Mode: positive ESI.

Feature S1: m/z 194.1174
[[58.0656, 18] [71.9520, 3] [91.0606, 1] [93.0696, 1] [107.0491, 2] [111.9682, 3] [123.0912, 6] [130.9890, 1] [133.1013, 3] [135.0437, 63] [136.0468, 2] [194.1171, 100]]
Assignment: Tentatively (4-carboxyphenyl)methyl-trimethylazanium, C[N+](C)(C)Cc1ccc(C(=O)O)cc1 (C11H16NO2, [M]+). Estimated probability 0.57. Elutes at 2.4 min.
Peak formulas, by exact mass: 194.1171 = C11H16NO2+ precursor; 135.0437 = C8H7O2+ (loss of C3H9N); 133.1013 = C10H13+ (loss of CH3NO2); 58.0656 = C3H8N+ (loss of C8H8O2)
Candidates for C11H16NO2 [M]+, with the chance of each: 0.57 (4-carboxyphenyl)methyl-trimethylazanium, C[N+](C)(C)Cc1ccc(C(=O)O)cc1; 0.06 (3-carboxyphenyl)methyl-trimethylazanium, C[N+](C)(C)Cc1cccc(C(=O)O)c1; 0.37 something else

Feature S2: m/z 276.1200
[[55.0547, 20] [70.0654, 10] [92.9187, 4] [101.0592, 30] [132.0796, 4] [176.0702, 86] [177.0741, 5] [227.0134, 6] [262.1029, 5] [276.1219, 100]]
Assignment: C15H18NO4+; most likely C15H17NO4 as [M+H]+. No structure assigned. Estimated probability 0.72. Elutes at 2.4 min.
Peak formulas, by exact mass: 276.1219 = C15H18NO4+ precursor; 176.0702 = C10H10NO2+ (loss of C5H8O2); 101.0592 = C5H9O2+ (loss of C10H9NO2); 70.0654 = C4H8N+; 55.0547 = C4H7+

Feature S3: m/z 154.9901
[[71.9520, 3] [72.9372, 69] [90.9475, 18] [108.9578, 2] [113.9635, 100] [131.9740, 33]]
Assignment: Reads as inorganic or metal-containing ion. Estimated probability 0.80. Elutes at 2.4 min.

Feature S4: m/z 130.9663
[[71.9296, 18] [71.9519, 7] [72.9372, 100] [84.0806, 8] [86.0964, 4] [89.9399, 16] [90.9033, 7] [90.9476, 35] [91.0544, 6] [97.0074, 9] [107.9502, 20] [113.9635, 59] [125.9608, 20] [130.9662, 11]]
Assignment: Reads as inorganic or metal-containing ion. Estimated probability 0.80. Elutes at 2.4 min.

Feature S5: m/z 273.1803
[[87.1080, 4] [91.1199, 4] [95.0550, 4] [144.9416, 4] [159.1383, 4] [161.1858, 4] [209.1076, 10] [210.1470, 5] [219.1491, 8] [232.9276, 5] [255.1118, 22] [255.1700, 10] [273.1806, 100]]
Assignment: Tentative composition C13H25N2O4+. A better scan would help confirm this. Elutes at 2.4 min.

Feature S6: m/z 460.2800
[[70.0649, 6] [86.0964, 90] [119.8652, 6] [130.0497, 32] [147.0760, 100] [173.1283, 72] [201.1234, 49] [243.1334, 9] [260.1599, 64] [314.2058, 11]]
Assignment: Ranked ion formulas (unconfirmed): C25H38N3O5+ (score 0.71, explains 96%). Top candidate: [M+H]+ of C25H37N3O5. Under C25H38N3O5+: fragments: 314.2058 C15H28N3O4+, 260.1599 C11H22N3O4+, 243.1334 C11H19N2O4+, 201.1234 C9H17N2O3+, 173.1283 C8H17N2O2+, 147.0760 C5H11N2O3+, 130.0497 C5H8NO3+, 86.0964 C5H12N+, 70.0649 C4H8N+. Elutes at 2.4 min.

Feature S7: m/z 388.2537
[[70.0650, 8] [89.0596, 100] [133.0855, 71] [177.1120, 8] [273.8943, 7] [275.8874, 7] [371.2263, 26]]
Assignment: Likely Octaethylene glycol, OCCOCCOCCOCCOCCOCCOCCOCCO (C16H34O9, [M+NH4]+). Estimated probability 0.80. Elutes at 2.5 min.
Peak formulas, by exact mass: 371.2263 = C16H35O9+ (loss of NH3); 177.1120 = C8H17O4+ (*CCOCCOCCOCCO); 133.0855 = C6H13O3+ (*CCOCCOCCO); 89.0596 = C4H9O2+ (*CCOCCO)
Candidates for C16H34O9 [M+NH4]+, with the chance of each: 0.80 Octaethylene glycol, OCCOCCOCCOCCOCCOCCOCCOCCO; 0.20 something else

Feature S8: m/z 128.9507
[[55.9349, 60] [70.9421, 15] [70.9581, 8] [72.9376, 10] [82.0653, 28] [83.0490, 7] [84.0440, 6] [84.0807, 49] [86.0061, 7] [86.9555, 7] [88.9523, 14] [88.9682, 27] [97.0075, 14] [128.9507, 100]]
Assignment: Reads as inorganic or metal-containing ion. Estimated probability 0.80. Elutes at 2.5 min.

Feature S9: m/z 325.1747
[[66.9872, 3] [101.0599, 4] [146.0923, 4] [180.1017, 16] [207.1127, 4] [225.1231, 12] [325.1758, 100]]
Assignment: Tentative composition C16H25N2O5+. A better scan would help confirm this. Estimated probability 0.76. Elutes at 2.5 min.
Peak formulas, by exact mass: 325.1758 = C16H25N2O5+ precursor; 225.1231 = C11H17N2O3+ (loss of C5H8O2); 207.1127 = C11H15N2O2+ (loss of C5H10O3); 180.1017 = C10H14NO2+ (loss of C6H11NO3); 101.0599 = C5H9O2+

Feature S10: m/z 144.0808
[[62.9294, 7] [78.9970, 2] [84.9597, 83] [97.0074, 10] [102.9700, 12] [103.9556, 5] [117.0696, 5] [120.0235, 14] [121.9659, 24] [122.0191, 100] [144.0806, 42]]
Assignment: Tentative composition C10H10N+. The call may need more than this one scan. Some main peaks are unassigned, so the spectrum may be mixed. Elutes at 2.5 min.

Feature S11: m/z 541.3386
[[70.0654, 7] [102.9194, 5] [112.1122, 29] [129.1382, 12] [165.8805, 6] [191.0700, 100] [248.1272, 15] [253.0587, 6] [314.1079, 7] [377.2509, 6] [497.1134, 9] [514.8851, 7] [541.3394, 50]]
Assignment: C30H45N4O5+; most likely C30H44N4O5 as [M+H]+. No structure assigned. A better scan would help confirm this. Estimated probability 0.82. Elutes at 2.6 min.
Peak formulas, by exact mass: 541.3394 = C30H45N4O5+ precursor; 248.1272 = C14H18NO3+; 191.0700 = C11H11O3+; 129.1382 = C7H17N2+; 112.1122 = C7H14N+; 70.0654 = C4H8N+

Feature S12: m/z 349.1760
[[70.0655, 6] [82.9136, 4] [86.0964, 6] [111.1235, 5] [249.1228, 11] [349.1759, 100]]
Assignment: Tentative composition C18H25N2O5+. A better scan would help confirm this. Estimated probability 0.70. Elutes at 2.6 min.
Peak formulas, by exact mass: 349.1759 = C18H25N2O5+ precursor; 249.1228 = C13H17N2O3+ (loss of C5H8O2); 86.0964 = C5H12N+; 70.0655 = C4H8N+

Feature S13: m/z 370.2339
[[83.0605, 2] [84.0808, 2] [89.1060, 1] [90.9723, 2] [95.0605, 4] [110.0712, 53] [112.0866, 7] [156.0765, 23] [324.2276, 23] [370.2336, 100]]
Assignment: Tentative composition C18H32N3O5+. Class: Carboxylic acids and derivatives. Estimated probability 0.84. Elutes at 2.6 min.
Peak formulas, by exact mass: 370.2336 = C18H32N3O5+ precursor; 324.2276 = C17H30N3O3+ (loss of CH2O2); 156.0765 = C6H10N3O2+; 112.0866 = C5H10N3+; 110.0712 = C5H8N3+; 95.0605 = C5H7N2+

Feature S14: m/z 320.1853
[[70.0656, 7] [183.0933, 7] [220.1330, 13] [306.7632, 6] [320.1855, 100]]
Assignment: C18H26NO4+; most likely C18H25NO4 as [M+H]+. No structure assigned. Estimated probability 0.83. Elutes at 2.6 min.
Peak formulas, by exact mass: 320.1855 = C18H26NO4+ precursor; 220.1330 = C13H18NO2+ (loss of C5H8O2); 70.0656 = C4H8N+
Candidates for C18H25NO4 [M+H]+, with the chance of each: 0.24 COC(=O)C(c1ccccc1)C1CCCN1C(=O)OC(C)(C)C; 0.09 Cc1ccc2c(c1)OC(C1CCCN1C(=O)OC(C)(C)C)CO2; 0.05 Cc1ccc(CC2(C(=O)O)CCCN2C(=O)OC(C)(C)C)cc1; 0.62 something else

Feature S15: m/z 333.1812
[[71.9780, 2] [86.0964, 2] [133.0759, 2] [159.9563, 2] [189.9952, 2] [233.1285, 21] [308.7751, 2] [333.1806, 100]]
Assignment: Tentative composition C18H25N2O4+. A better scan would help confirm this. Estimated probability 0.81. Elutes at 2.6 min.
Peak formulas, by exact mass: 333.1806 = C18H25N2O4+ precursor; 233.1285 = C13H17N2O2+ (loss of C5H8O2); 133.0759 = C8H9N2+; 86.0964 = C5H12N+

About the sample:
Organism: Rattus
Instrument: Q Exactive
Preparation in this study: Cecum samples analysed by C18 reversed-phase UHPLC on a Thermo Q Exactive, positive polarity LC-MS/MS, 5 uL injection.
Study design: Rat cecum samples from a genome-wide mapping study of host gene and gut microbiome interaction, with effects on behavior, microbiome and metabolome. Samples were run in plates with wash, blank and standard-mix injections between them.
Material: cecum
Method: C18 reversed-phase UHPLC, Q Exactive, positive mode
Study: SEED - Rat Cecum
MassIVE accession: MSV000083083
